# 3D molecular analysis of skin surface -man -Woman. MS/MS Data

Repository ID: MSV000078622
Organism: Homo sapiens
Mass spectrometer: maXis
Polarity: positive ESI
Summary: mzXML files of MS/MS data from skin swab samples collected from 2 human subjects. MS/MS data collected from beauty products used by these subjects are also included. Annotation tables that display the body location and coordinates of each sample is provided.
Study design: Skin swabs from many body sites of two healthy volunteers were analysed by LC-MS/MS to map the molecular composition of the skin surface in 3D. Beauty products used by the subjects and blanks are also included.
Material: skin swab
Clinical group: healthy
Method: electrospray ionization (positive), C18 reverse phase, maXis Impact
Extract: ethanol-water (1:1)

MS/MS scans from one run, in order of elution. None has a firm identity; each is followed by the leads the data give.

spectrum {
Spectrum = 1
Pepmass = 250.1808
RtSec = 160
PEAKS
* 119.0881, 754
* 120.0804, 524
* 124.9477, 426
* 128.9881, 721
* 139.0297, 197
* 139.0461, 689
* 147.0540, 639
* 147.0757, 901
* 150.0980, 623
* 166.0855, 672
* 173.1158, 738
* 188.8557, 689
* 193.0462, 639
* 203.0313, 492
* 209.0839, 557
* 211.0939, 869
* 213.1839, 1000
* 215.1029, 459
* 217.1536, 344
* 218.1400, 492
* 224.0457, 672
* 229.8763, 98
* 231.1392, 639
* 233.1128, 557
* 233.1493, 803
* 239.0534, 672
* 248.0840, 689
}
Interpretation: Tentative composition C15H24NO2+. Much of the strong signal is not assigned to this ion.

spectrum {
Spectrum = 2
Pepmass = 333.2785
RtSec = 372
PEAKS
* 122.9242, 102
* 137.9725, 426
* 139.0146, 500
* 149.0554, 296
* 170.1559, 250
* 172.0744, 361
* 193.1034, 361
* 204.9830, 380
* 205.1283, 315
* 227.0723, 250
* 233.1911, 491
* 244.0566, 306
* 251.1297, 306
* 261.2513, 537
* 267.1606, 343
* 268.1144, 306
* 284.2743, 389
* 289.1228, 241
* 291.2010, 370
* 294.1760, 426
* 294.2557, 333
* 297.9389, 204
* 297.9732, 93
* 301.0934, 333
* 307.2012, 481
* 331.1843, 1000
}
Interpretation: Tentative composition C20H38NaO2+. Another ion of the same compound would help confirm this.
